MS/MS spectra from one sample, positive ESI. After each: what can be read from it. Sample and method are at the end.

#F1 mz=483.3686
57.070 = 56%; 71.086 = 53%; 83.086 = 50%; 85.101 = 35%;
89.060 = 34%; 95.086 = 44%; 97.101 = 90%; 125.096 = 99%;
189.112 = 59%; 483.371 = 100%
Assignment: Best ion formula, uncertain: C28H51O6+. May be an in-source fragment. Confidence 0.88. RT = 322 s.
Peak formulas, by exact mass: 57.070 C4H9+; 71.086 C5H11+; 83.086 C6H11+; 85.101 C6H13+; 95.086 C7H11+; 97.101 C7H13+; 125.096 C8H13O+; 189.112 C9H17O4+; 483.371 precursor

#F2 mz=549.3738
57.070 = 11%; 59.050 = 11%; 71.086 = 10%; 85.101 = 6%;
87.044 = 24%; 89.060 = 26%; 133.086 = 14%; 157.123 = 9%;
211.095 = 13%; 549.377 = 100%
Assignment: Best ion formula, uncertain: C30H54NaO7+. RT = 322 s.
Peak formulas, by exact mass: 57.070 C4H9+; 59.050 C3H7O+; 71.086 C5H11+; 85.101 C6H13+; 87.044 C4H7O2+; 157.123 C9H17O2+; 211.095 C9H16NaO4+; 549.377 precursor

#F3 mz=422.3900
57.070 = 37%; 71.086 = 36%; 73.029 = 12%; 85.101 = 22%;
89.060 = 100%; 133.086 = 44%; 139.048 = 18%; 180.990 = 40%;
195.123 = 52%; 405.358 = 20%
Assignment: Small ions: 89.060 C4H9O2+, 85.101 C6H13+, 73.029 C3H5O2+, 71.086 C5H11+, 57.070 C4H9+. Often a marker: 89.060 (polyethylene glycol unit); isomers are possible. Formula: undetermined. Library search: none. RT = 322 s

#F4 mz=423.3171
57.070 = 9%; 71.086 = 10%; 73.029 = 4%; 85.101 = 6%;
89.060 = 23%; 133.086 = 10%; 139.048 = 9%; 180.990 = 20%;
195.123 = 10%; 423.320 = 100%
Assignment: Small ions: 89.060 C4H9O2+, 85.101 C6H13+, 73.029 C3H5O2+, 71.086 C5H11+, 57.070 C4H9+. Often a marker: 89.060 (polyethylene glycol unit); isomers are possible. Formula: undetermined. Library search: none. RT = 322 s

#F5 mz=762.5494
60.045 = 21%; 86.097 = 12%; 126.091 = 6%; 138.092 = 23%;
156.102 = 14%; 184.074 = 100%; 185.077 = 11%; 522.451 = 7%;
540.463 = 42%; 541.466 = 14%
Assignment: Small ions: 86.097 C5H12N+, 60.045 C2H6NO+. Formula: undetermined. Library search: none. RT = 323 s

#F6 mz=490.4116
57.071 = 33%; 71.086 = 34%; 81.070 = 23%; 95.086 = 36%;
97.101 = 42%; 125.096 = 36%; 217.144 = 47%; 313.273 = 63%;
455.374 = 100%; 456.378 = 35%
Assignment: Best ion formula, uncertain: C27H56NO6+. RT = 324 s.
Peak formulas, by exact mass: 57.071 C4H9+; 71.086 C5H11+; 81.070 C6H9+; 95.086 C7H11+; 97.101 C7H13+; 125.096 C8H13O+; 217.144 C11H21O4+; 313.273 C19H37O3+; 455.374 C27H51O5+ (loss of H2O + NH3)

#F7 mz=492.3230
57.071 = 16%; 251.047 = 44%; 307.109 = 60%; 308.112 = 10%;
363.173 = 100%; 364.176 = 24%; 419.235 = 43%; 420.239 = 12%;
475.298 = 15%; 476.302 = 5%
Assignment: Tentatively bis(2,4-ditert-butylphenyl) hydrogen phosphate, CC(C)(C)c1ccc(OP(=O)(O)Oc2ccc(C(C)(C)C)cc2C(C)(C)C)c(C(C)(C)C)c1 (C28H43O4P, [M+NH4]+). Likely class: Organic phosphoric acids and derivatives. Confidence 0.64. RT = 325 s.
Structure candidates for C28H43O4P [M+NH4]+, most likely first: bis(2,4-ditert-butylphenyl) hydrogen phosphate, CC(C)(C)c1ccc(OP(=O)(O)Oc2ccc(C(C)(C)C)cc2C(C)(C)C)c(C(C)(C)C)c1 (0.64); bis(2,6-ditert-butylphenyl) hydrogen phosphate, CC(C)(C)c1cccc(C(C)(C)C)c1OP(=O)(O)Oc1c(C(C)(C)C)cccc1C(C)(C)C (0.04); bis(3,5-ditert-butylphenyl) hydrogen phosphate, CC(C)(C)c1cc(OP(=O)(O)Oc2cc(C(C)(C)C)cc(C(C)(C)C)c2)cc(C(C)(C)C)c1 (0.03); not listed (0.29)
Peak formulas, by exact mass: 57.071 C4H9+; 251.047 C12H12O4P+; 307.109 C16H20O4P+; 363.173 C20H28O4P+; 419.235 C24H36O4P+ (loss of C4H11N); 475.298 C28H44O4P+ (loss of NH3)

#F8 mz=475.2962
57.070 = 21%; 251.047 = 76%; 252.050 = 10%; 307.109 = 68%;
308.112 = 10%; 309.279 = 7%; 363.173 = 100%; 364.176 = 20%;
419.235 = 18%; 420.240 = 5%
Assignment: Likely formula C28H43O4P ([M+H]+, ion C28H44O4P+). Likely class: Organic phosphoric acids and derivatives. Confidence 0.89. RT = 325 s.
Structure candidates for C28H43O4P [M+H]+, most likely first: bis(2,4-ditert-butylphenyl) hydrogen phosphate, CC(C)(C)c1ccc(OP(=O)(O)Oc2ccc(C(C)(C)C)cc2C(C)(C)C)c(C(C)(C)C)c1 (0.30); bis(2,6-ditert-butylphenyl) hydrogen phosphate, CC(C)(C)c1cccc(C(C)(C)C)c1OP(=O)(O)Oc1c(C(C)(C)C)cccc1C(C)(C)C (0.07); CC(C)(C)CC(C)(C)c1ccc(OP(=O)(O)Oc2ccc(C(C)(C)CC(C)(C)C)cc2)cc1 (0.04); bis(3,5-ditert-butylphenyl) hydrogen phosphate, CC(C)(C)c1cc(OP(=O)(O)Oc2cc(C(C)(C)C)cc(C(C)(C)C)c2)cc(C(C)(C)C)c1 (0.03); not listed (0.56)
Peak formulas, by exact mass: 57.070 C4H9+; 251.047 C12H12O4P+; 307.109 C16H20O4P+; 363.173 C20H28O4P+; 419.235 C24H36O4P+ (loss of C4H8)

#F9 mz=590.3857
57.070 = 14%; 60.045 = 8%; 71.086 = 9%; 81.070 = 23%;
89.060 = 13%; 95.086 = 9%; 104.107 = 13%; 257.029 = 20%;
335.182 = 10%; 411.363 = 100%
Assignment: Small ions: 104.107 C5H14NO+, 95.086 C7H11+, 89.060 C4H9O2+, 81.070 C6H9+, 71.086 C5H11+, 60.045 C2H6NO+, 57.070 C4H9+. Formula: undetermined. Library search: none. RT = 327 s

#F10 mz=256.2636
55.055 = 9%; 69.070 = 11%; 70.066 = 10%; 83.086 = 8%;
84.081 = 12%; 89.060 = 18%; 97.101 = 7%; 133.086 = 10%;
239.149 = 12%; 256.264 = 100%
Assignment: Likely formula C16H33NO ([M+H]+, ion C16H34NO+). Confidence 0.71. RT = 327 s.
Peak formulas, by exact mass: 55.055 C4H7+; 69.070 C5H9+; 70.066 C4H8N+; 83.086 C6H11+; 84.081 C5H10N+; 97.101 C7H13+; 256.264 precursor

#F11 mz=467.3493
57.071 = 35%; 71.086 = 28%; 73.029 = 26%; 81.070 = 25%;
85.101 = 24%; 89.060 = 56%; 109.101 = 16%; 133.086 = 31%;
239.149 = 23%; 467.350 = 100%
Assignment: Likely formula C29H48O3 ([M+Na]+, ion C29H48NaO3+). Likely class: Steroids and steroid derivatives. This ion alone may not settle the call. Confidence 0.83. RT = 327 s.
Peak formulas, by exact mass: 57.071 C4H9+; 71.086 C5H11+; 73.029 C3H5O2+; 81.070 C6H9+; 85.101 C6H13+; 109.101 C8H13+; 467.350 precursor

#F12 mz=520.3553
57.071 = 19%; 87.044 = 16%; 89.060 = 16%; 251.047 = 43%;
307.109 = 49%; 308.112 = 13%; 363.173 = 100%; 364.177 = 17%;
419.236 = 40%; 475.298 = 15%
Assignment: Tentatively bis(2,4-ditert-butylphenyl) ethyl phosphate, CCOP(=O)(Oc1ccc(C(C)(C)C)cc1C(C)(C)C)Oc1ccc(C(C)(C)C)cc1C(C)(C)C (C30H47O4P, [M+NH4]+). Confidence 0.63. RT = 328 s.
Structure candidates for C30H47O4P [M+NH4]+, most likely first: bis(2,4-ditert-butylphenyl) ethyl phosphate, CCOP(=O)(Oc1ccc(C(C)(C)C)cc1C(C)(C)C)Oc1ccc(C(C)(C)C)cc1C(C)(C)C (0.63); not listed (0.37)
Peak formulas, by exact mass: 57.071 C4H9+; 251.047 C12H12O4P+; 307.109 C16H20O4P+; 363.173 C20H28O4P+; 419.236 C24H36O4P+; 475.298 C28H44O4P+ (loss of C2H7N)

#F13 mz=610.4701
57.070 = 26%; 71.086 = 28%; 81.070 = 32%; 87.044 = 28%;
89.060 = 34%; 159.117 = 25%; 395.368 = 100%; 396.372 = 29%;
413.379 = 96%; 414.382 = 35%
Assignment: Likely formula C35H60O7 ([M+NH4]+, ion C35H64NO7+). This scan alone may not settle the call. Confidence 0.85. RT = 328 s.
Peak formulas, by exact mass: 57.070 C4H9+; 71.086 C5H11+; 81.070 C6H9+; 87.044 C4H7O2+; 159.117 C12H15+; 413.379 C29H49O+

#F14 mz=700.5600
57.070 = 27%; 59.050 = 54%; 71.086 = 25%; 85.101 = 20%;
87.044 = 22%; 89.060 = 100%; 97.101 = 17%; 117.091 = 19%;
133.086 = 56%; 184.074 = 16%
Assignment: Best ion formula, uncertain: C36H78NO11+. Confidence 0.77. RT = 328 s.
Structure candidates for C36H74O11 [M+NH4]+, most likely first: CCCCCCCCCCCCCCCCOCCOCCOCCOCCOCCOCCOCCOCCOCCOCCO (0.04); CCCCCCCCCCCCOCC(C)OCC(C)OCC(C)OCC(C)OCCOCCOCCOCCOCCOCCO (0.04); CCCCCCCCCCCCCCOCC(C)OCC(C)OCCOCCOCCOCCOCCOCCOCCOCCO (in silico) (0.03); not listed (0.89)
Peak formulas, by exact mass: 57.070 C4H9+; 59.050 C3H7O+; 71.086 C5H11+; 85.101 C6H13+; 87.044 C4H7O2+; 89.060 C4H9O2+; 97.101 C7H13+; 117.091 C6H13O2+; 133.086 C6H13O3+; 184.074 C9H12O4+•

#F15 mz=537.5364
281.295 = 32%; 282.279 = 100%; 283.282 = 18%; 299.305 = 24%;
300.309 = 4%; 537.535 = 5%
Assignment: [M+H]+ of C34H68N2O2; a weak lead is N-[2-(hexadecanoylamino)ethyl]hexadecanamide, CCCCCCCCCCCCCCCC(=O)NCCNC(=O)CCCCCCCCCCCCCCC or something close to it. Likely class: Fatty Acyls. Confidence 0.68. RT = 328 s.
Structure candidates for C34H68N2O2 [M+H]+, most likely first: N-[2-(hexadecanoylamino)ethyl]hexadecanamide, CCCCCCCCCCCCCCCC(=O)NCCNC(=O)CCCCCCCCCCCCCCC (0.68); not listed (0.32)
Peak formulas, by exact mass: 281.295 C18H37N2+; 282.279 C18H36NO+; 299.305 C18H39N2O+; 537.535 precursor

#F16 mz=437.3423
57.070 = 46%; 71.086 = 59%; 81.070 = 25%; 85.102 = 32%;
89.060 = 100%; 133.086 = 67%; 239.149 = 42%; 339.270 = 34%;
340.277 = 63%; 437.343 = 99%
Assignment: Best ion formula, uncertain: C30H45O2+. This ion alone may not settle the call. Confidence 0.83. RT = 329 s.
Peak formulas, by exact mass: 57.070 C4H9+; 71.086 C5H11+; 81.070 C6H9+; 85.102 C6H13+; 339.270 C24H35O+ (loss of C6H10O); 340.277 C24H36O+•; 437.343 precursor

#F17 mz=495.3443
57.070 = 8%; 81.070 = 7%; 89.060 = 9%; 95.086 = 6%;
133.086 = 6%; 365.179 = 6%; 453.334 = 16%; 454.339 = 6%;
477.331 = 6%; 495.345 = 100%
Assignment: Likely formula C30H48O4 ([M+Na]+, ion C30H48NaO4+). Confidence 0.76. RT = 329 s.
Structure candidates for C30H48O4 [M+Na]+, most likely first: CC(=O)Oc1cccc(CC=C(C)CCCC(C)CCCC(C)CCCC(C)C)c1OC(C)=O (0.08); CC(=O)Oc1ccc(CC=C(C)CCCC(C)CCCC(C)CCCC(C)C)cc1OC(C)=O (0.06); CC(=O)Oc1ccc(OC(C)=O)c(CC=C(C)CCCC(C)CCCC(C)CCCC(C)C)c1 (0.05); not listed (0.81)
Peak formulas, by exact mass: 57.070 C4H9+; 81.070 C6H9+; 95.086 C7H11+; 453.334 C28H46NaO3+ (loss of C2H2O); 495.345 precursor

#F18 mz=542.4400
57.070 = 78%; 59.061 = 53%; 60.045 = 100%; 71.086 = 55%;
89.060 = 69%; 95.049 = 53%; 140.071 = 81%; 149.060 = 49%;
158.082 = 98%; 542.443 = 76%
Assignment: Small ions: 89.060 C4H9O2+, 71.086 C5H11+, 60.045 C2H6NO+, 59.061 C2H7N2+, 57.070 C4H9+. Often a marker: 89.060 (polyethylene glycol unit); isomers are possible. Formula: undetermined. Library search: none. RT = 330 s

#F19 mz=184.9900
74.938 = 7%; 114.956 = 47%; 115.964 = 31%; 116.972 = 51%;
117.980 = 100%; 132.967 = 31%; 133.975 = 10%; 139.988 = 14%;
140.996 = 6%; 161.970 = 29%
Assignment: Reads as inorganic or metal-containing ion. Confidence 0.80. RT = 330 s

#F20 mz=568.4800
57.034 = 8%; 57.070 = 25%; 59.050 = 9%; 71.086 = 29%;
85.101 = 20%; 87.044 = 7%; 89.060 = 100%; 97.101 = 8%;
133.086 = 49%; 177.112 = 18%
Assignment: [M+NH4]+ of C30H62O8; a weak lead is CCCCCCCCCCCCCCCCOCCOCCOCCOCCOCCOCCOCCO or something close to it. Likely class: Organooxygen compounds. Confidence 0.65. RT = 330 s.
Structure candidates for C30H62O8 [M+NH4]+, most likely first: CCCCCCCCCCCCCCCCOCCOCCOCCOCCOCCOCCOCCO (0.65); not listed (0.35)
Peak formulas, by exact mass: 57.034 C3H5O+; 57.070 C4H9+; 59.050 C3H7O+; 71.086 C5H11+; 85.101 C6H13+; 87.044 C4H7O2+; 97.101 C7H13+

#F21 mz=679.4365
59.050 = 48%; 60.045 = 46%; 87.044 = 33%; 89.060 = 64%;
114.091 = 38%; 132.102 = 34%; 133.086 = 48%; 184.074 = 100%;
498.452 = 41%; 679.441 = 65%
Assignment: Small ions: 89.060 C4H9O2+, 87.044 C4H7O2+, 60.045 C2H6NO+, 59.050 C3H7O+. Often a marker: 89.060 (polyethylene glycol unit); isomers are possible. Formula: undetermined. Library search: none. RT = 330 s

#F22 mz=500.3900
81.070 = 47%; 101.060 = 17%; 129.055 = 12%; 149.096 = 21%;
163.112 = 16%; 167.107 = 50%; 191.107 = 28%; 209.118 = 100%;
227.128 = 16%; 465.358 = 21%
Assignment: Small ions: 81.070 C6H9+. Formula: undetermined. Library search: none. RT = 331 s

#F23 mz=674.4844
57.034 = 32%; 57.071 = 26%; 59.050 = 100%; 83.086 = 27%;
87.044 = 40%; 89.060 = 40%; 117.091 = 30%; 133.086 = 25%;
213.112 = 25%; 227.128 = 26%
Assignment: Best ion formula, uncertain: C36H68NO10+. RT = 331 s.
Peak formulas, by exact mass: 57.034 C3H5O+; 57.071 C4H9+; 59.050 C3H7O+; 83.086 C6H11+; 87.044 C4H7O2+; 117.091 C6H13O2+; 213.112 C11H17O4+; 227.128 C12H19O4+

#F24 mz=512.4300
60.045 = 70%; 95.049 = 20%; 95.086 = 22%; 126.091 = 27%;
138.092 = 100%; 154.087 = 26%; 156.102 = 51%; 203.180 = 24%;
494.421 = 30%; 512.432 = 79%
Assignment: Best ion formula, uncertain: C30H58NO5+. This scan alone may not settle the call. Confidence 0.67. RT = 331 s.
Peak formulas, by exact mass: 95.049 C6H7O+; 95.086 C7H11+; 154.087 C8H12NO2+; 156.102 C8H14NO2+; 203.180 C15H23+; 494.421 C30H56NO4+ (loss of H2O); 512.432 precursor

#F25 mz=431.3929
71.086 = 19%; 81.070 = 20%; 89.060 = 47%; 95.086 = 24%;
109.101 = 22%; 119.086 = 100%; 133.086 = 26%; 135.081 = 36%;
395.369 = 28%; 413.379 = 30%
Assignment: Small ions: 119.086 C9H11+, 109.101 C8H13+, 95.086 C7H11+, 89.060 C4H9O2+, 81.070 C6H9+, 71.086 C5H11+. Often a marker: 89.060 (polyethylene glycol unit); isomers are possible. Formula: undetermined. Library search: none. RT = 332 s

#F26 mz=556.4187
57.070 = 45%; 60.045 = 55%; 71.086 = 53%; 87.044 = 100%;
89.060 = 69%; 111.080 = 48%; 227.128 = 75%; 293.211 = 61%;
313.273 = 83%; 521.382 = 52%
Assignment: Best ion formula, uncertain: C31H58NO7+. Likely class: Glycerolipids. This scan alone may not settle the call. Confidence 0.90. RT = 332 s.
Peak formulas, by exact mass: 57.070 C4H9+; 71.086 C5H11+; 87.044 C4H7O2+; 111.080 C7H11O+; 227.128 C12H19O4+; 293.211 C18H29O3+; 313.273 C19H37O3+; 521.382 C31H53O6+ (loss of H2O + NH3)

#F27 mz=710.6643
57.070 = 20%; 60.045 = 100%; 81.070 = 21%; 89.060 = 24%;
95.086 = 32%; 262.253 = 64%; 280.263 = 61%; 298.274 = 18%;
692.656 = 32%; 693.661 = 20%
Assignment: Likely formula C44H87NO5 ([M+H]+, ion C44H88NO5+). This scan alone may not settle the call. Confidence 0.80. RT = 333 s.
Peak formulas, by exact mass: 57.070 C4H9+; 60.045 C2H6NO+; 81.070 C6H9+; 95.086 C7H11+; 262.253 C18H32N+; 280.263 C18H34NO+; 298.274 C18H36NO2+; 692.656 C44H86NO4+ (loss of H2O)

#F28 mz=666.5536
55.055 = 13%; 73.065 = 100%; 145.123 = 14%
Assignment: Formula candidates: C36H76NO9+, score 0.55. Under C36H76NO9+: fragment formulas: 145.123 C8H17O2+, 73.065 C4H9O+, 55.055 C4H7+. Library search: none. RT = 333 s

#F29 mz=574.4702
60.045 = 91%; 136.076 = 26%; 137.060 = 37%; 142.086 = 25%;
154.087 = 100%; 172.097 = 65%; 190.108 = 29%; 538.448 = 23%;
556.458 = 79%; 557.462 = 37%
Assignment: Losses from the precursor: H2O to 556.458, 2 H2O to 538.448. Formula candidates: C32H64NO7+, score 0.88. If right, neutral C32H63NO7, [M+H]+. Under C32H64NO7+: assigned ions: 556.458 C32H62NO6+, 538.448 C32H60NO5+, 190.108 C8H16NO4+, 172.097 C8H14NO3+, 154.087 C8H12NO2+, 142.086 C7H12NO2+, 137.060 C8H9O2+, 136.076 C8H10NO+, 60.045 C2H6NO+. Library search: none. RT = 333 s

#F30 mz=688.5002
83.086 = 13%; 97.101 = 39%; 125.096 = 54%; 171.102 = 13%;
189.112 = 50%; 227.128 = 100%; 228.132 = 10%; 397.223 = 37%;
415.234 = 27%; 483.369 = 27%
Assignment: Best ion formula, uncertain: C37H70NO10+. RT = 333 s.
Peak formulas, by exact mass: 83.086 C6H11+; 97.101 C7H13+; 125.096 C8H13O+; 171.102 C9H15O3+; 189.112 C9H17O4+; 227.128 C12H19O4+; 415.234 C21H35O8+; 483.369 C28H51O6+

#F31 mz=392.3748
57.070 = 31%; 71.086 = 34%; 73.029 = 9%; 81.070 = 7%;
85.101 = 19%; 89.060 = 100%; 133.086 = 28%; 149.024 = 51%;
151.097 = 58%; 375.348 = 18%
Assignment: [M+NH4]+ of C22H46O4; a weak lead is 2-[2-(2-hexadecoxyethoxy)ethoxy]ethanol, CCCCCCCCCCCCCCCCOCCOCCOCCO or something close to it. Confidence 0.52. RT = 333 s.
Structure candidates for C22H46O4 [M+NH4]+, most likely first: 2-[2-(2-hexadecoxyethoxy)ethoxy]ethanol, CCCCCCCCCCCCCCCCOCCOCCOCCO (0.52); 2-[2-[2-(2-hexyldecoxy)ethoxy]ethoxy]ethanol, CCCCCCCCC(CCCCCC)COCCOCCOCCO (0.04); CC(C)CCCCCCCCCCCCCOCCOCCOCCO (in silico) (0.03); not listed (0.41)
Peak formulas, by exact mass: 57.070 C4H9+; 71.086 C5H11+; 73.029 C3H5O2+; 81.070 C6H9+; 85.101 C6H13+; 151.097 C6H15O4+; 375.348 C22H47O4+ (loss of NH3)

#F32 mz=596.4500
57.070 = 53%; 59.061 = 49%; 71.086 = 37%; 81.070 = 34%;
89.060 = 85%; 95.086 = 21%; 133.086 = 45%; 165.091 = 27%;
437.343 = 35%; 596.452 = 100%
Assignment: Small ions: 95.086 C7H11+, 89.060 C4H9O2+, 81.070 C6H9+, 71.086 C5H11+, 59.061 C2H7N2+, 57.070 C4H9+. Often a marker: 89.060 (polyethylene glycol unit); isomers are possible. Formula: undetermined. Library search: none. RT = 333 s

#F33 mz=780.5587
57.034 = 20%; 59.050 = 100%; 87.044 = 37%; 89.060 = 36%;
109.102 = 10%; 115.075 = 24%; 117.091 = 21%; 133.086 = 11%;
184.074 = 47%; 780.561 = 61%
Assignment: Small ions: 109.102 C8H13+, 89.060 C4H9O2+, 87.044 C4H7O2+, 59.050 C3H7O+, 57.034 C3H5O+. Often a marker: 89.060 (polyethylene glycol unit); isomers are possible. Formula: undetermined. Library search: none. RT = 334 s

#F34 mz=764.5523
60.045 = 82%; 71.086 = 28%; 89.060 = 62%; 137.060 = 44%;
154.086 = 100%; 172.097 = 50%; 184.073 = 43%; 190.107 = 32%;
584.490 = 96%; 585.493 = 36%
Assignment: Losses from the precursor: C6H12O6 to 584.490. Small ions: 89.060 C4H9O2+, 71.086 C5H11+, 60.045 C2H6NO+. Often a marker: 89.060 (polyethylene glycol unit); isomers are possible. Formula: undetermined. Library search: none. RT = 334 s

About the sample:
Source: Homo sapiens
Acquired on: Q Exactive
Study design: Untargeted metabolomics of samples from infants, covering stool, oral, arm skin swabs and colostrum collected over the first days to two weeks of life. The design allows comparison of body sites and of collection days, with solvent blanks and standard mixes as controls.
Extract: ethanol-water (9:1)
Material: feces
Method: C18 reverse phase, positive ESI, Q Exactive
Time: day 9
Keywords: SEED, untargeted metabolomics, fecal
MassIVE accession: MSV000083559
